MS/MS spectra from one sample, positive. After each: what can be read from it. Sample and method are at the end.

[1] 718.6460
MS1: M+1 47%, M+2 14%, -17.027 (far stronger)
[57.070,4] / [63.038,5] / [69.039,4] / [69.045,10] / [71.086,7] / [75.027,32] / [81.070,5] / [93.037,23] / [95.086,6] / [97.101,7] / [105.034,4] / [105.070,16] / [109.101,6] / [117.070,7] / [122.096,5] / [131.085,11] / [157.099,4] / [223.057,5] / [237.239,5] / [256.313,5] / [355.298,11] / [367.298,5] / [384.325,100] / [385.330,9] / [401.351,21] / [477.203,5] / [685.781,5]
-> By mass alone: 131.085 C10H11+, 117.070 C9H9+, 109.101 C8H13+, 105.070 C8H9+, 97.101 C7H13+, 95.086 C7H11+, 81.070 C6H9+, 71.086 C5H11+, 69.045 C3H5N2+. Observed at 21.5 min. Collision energy 30.

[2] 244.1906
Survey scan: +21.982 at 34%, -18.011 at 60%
[51.931,23] / [55.018,25] "C3H3O+" / [55.055,35] "C4H7+" / [71.978,27] / [81.070,51] "C6H9+" / [83.086,68] "C6H11+" / [84.960,34] / [90.977,35] / [97.101,50] "C7H13+" / [107.967,57] / [121.101,42] "C9H13+" / [123.945,27] / [131.129,26] / [154.122,42] "C9H16NO+" / [163.148,80] "C12H19+" / [172.175,28] / [181.159,86] "C12H21O+" / [226.179,100] "C13H24NO2+"
-> [M+H]+ of C13H25NO3; a weak lead is N-Undecanoylglycine, CCCCCCCCCCC(=O)NCC(=O)O or something close to it. (p = 0.57). Observed at 21.5 min. Collision energy 30.
Chance of each structure for C13H25NO3 [M+H]+: N-Undecanoylglycine, CCCCCCCCCCC(=O)NCC(=O)O (0.57) | other (0.43)

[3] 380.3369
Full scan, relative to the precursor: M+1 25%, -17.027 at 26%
[53.937,10] / [58.986,10] / [89.060,100] / [90.038,11] / [113.974,11] / [124.100,11] / [133.086,33] / [165.161,13] / [195.123,18] "C8H19O5+"
-> [M+NH4]+ of C20H42O5; a weak lead is 3,6,9,12-Tetraoxatetracosan-1-ol, CCCCCCCCCCCCOCCOCCOCCOCCO or something close to it. (p = 0.51). Observed at 21.5 min. Collision energy 30.
Chance of each structure for C20H42O5 [M+NH4]+: 3,6,9,12-Tetraoxatetracosan-1-ol, CCCCCCCCCCCCOCCOCCOCCOCCO (0.51) | other (0.49)

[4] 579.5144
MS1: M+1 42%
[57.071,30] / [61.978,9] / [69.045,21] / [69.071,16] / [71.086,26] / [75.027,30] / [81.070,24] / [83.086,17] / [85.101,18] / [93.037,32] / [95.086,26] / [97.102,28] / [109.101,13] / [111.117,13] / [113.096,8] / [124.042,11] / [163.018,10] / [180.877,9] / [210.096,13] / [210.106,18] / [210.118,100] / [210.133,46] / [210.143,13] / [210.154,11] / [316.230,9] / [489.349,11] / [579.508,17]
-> By mass alone: 113.096 C7H13O+, 111.117 C8H15+, 109.101 C8H13+, 97.102 C7H13+, 95.086 C7H11+, 85.101 C6H13+, 83.086 C6H11+, 81.070 C6H9+, 71.086 C5H11+. Observed at 21.5 min. Collision energy 30.

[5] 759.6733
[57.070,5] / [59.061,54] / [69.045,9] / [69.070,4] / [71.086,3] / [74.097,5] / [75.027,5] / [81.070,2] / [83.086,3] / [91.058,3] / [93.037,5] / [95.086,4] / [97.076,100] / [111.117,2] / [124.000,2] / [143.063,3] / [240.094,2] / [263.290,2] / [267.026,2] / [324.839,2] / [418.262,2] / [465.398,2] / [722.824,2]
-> By mass alone: 97.076 C5H9N2+, 69.045 C3H5N2+. The spectrum may be mixed. Observed at 21.5 min. Collision energy 30.

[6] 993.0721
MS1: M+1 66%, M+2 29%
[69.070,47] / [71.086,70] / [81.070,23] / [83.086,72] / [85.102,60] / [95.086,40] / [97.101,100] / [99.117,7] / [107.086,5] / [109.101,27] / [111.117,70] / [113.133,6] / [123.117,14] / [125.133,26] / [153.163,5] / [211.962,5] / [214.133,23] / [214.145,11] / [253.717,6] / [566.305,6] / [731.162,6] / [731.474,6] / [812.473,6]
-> By mass alone: 125.133 C9H17+, 123.117 C9H15+, 113.133 C8H17+, 111.117 C8H15+, 109.101 C8H13+, 107.086 C8H11+, 99.117 C7H15+, 97.101 C7H13+, 95.086 C7H11+, 85.102 C6H13+, 83.086 C6H11+, 81.070 C6H9+, 71.086 C5H11+, 69.070 C5H9+. Observed at 21.5 min. Collision energy 30.

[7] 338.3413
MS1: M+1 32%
[57.071,30] "C4H9+" / [69.021,15] / [69.070,36] "C5H9+" / [71.086,22] "C5H11+" / [83.086,40] "C6H11+" / [86.911,17] / [97.101,45] "C7H13+" / [111.117,31] "C8H15+" / [174.178,15] / [181.998,16] / [212.808,100] / [219.087,21] / [254.007,16] / [321.316,24] "C22H41O+"
-> The ion is C22H44NO+. (p = 0.90). Observed at 21.5 min. Collision energy 30.

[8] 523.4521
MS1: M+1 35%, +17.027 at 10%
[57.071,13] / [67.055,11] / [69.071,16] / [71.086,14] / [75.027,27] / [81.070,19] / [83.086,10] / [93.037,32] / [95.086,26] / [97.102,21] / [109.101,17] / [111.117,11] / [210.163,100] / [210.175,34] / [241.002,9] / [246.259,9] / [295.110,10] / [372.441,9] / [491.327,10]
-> By mass alone: 111.117 C8H15+, 109.101 C8H13+, 97.102 C7H13+, 95.086 C7H11+, 83.086 C6H11+, 81.070 C6H9+, 71.086 C5H11+, 67.055 C5H7+. Observed at 21.5 min. Collision energy 30.

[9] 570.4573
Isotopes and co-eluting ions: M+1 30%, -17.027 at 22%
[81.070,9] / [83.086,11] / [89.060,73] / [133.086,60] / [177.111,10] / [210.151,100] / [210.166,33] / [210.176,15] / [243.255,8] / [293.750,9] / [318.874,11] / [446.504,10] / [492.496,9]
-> Tentative composition C29H64NO9+. Some main peaks are unassigned, so the spectrum may be mixed. Observed at 21.5 min. Collision energy 30.

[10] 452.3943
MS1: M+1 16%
[57.071,9] "C4H9+" / [71.086,6] "C5H11+" / [85.102,6] "C6H13+" / [89.060,100] / [93.037,5] / [95.086,8] "C7H11+" / [102.872,4] / [106.042,5] / [107.070,5] "C4H11O3+" / [109.101,7] "C8H13+" / [133.086,56] / [145.122,6] "C8H17O2+" / [155.070,9] "C8H11O3+" / [163.132,12] "C8H19O3+" / [177.111,5] / [195.122,6] "C8H19O5+" / [239.149,14] "C10H23O6+" / [244.996,4] / [310.048,5] / [312.332,5] / [426.310,5] / [434.471,6]
-> [M+NH4]+ of C24H50O6; a weak lead is CCCCCCCCCCCCCCOCCOCCOCCOCCOCCO or something close to it. Likely class: Organooxygen compounds. (p = 0.52). Observed at 21.5 min. Collision energy 30.
Chance of each structure for C24H50O6 [M+NH4]+: CCCCCCCCCCCCCCOCCOCCOCCOCCOCCO (0.42) | other (0.58)

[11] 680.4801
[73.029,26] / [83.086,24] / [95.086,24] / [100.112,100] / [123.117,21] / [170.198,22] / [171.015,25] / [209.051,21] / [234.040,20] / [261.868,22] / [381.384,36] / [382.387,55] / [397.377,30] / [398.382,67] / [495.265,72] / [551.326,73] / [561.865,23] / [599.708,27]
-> Tentative composition C42H67NO4P+. Another ion of the same compound would help confirm this. The spectrum may be mixed. Observed at 21.5 min. Collision energy 30.

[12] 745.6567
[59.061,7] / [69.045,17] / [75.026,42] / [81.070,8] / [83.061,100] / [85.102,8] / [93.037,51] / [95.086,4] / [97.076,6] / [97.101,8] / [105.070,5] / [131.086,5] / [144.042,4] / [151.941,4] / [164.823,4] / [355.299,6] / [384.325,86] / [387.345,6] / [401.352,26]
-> By mass alone: 131.086 C10H11+, 105.070 C8H9+, 97.101 C7H13+, 97.076 C5H9N2+, 85.102 C6H13+, 83.061 C4H7N2+, 81.070 C6H9+, 69.045 C3H5N2+. Observed at 21.5 min. Collision energy 30.

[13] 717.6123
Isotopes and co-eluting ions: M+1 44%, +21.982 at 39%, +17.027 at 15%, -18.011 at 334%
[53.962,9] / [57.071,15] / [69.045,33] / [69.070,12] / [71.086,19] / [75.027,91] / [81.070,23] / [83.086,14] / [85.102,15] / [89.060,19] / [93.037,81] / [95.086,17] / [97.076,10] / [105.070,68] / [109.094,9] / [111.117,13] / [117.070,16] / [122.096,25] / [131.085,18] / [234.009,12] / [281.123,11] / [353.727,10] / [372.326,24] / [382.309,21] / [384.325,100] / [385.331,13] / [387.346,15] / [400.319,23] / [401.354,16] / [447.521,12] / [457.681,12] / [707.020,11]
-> By mass alone: 131.085 C10H11+, 122.096 C8H12N+, 117.070 C9H9+, 111.117 C8H15+, 105.070 C8H9+, 97.076 C5H9N2+, 95.086 C7H11+, 89.060 C4H9O2+, 85.102 C6H13+, 83.086 C6H11+, 81.070 C6H9+, 71.086 C5H11+, 69.070 C5H9+, 69.045 C3H5N2+. Often a marker: 89.060 (polyethylene glycol unit); isomers are possible. Observed at 21.5 min. Collision energy 30.

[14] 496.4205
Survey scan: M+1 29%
[57.070,12] "C4H9+" / [67.079,8] / [70.000,7] / [85.101,10] "C6H13+" / [89.060,100] / [95.116,8] / [110.962,9] / [116.044,7] / [133.086,57] / [153.038,8] / [177.112,18] / [178.852,8] / [213.756,42] / [283.176,9] "C12H27O7+" / [390.897,7]
-> [M+NH4]+ of C26H54O7; a weak lead is 3,6,9,12,15,18-Hexaoxadotriacontan-1-ol, CCCCCCCCCCCCCCOCCOCCOCCOCCOCCOCCO or something close to it. Likely class: Organooxygen compounds. (p = 0.51). Observed at 21.5 min. Collision energy 30.
Chance of each structure for C26H54O7 [M+NH4]+: 3,6,9,12,15,18-Hexaoxadotriacontan-1-ol, CCCCCCCCCCCCCCOCCOCCOCCOCCOCCOCCO (0.26) | other (0.74)

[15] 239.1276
[55.073,5] / [59.050,35] "C3H7O+" / [89.060,100] "C4H9O2+" / [95.086,10] "C7H11+" / [105.034,65] "C7H5O+" / [133.086,36] "C6H13O3+" / [150.122,6] / [155.032,6] / [163.075,58] "C10H11O2+" / [195.958,6] / [206.110,5] / [213.753,21] / [214.272,7] / [220.247,5]
-> C13H19O4+; most likely C13H18O4 as [M+H]+. No structure assigned. (p = 0.89) The spectrum may be mixed. Observed at 21.5 min. Collision energy 30.
Chance of each structure for C13H18O4 [M+H]+: 2-[2-(2-methoxyethoxy)ethoxy]-1-phenylethanone, COCCOCCOCC(=O)c1ccccc1 (0.14) | 1-(2-hydroxypropoxy)propan-2-yl benzoate, CC(O)COCC(C)OC(=O)c1ccccc1 (0.09) | other (0.77)

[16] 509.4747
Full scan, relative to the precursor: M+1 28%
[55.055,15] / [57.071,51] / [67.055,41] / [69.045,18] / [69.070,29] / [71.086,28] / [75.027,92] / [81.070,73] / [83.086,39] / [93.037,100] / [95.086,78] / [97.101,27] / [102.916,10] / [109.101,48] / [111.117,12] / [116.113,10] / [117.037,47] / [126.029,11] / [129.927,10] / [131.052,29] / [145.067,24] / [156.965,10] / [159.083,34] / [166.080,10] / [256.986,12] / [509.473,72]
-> Formula candidates: C33H65OS+ 0.29. By mass alone: 111.117 C8H15+, 109.101 C8H13+, 97.101 C7H13+, 95.086 C7H11+, 83.086 C6H11+, 81.070 C6H9+, 71.086 C5H11+, 69.070 C5H9+, 69.045 C3H5N2+, 67.055 C5H7+. Observed at 21.5 min. Collision energy 30.

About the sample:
MS platform: Thermo Q Exactive HF-X Orbitrap
Study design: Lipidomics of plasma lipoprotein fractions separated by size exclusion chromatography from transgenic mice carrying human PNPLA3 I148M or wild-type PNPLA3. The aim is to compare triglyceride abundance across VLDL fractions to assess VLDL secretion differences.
Run type: pooled QC
Method: reversed phase C30, polarity switching
This injection: chromatography: Reversed phase; Thermo Accucore C30 (150 x 2.1 mm, 2.6 µm); sec fraction: QC Pool; sample source: Plasma VLDL Fraction
Dataset: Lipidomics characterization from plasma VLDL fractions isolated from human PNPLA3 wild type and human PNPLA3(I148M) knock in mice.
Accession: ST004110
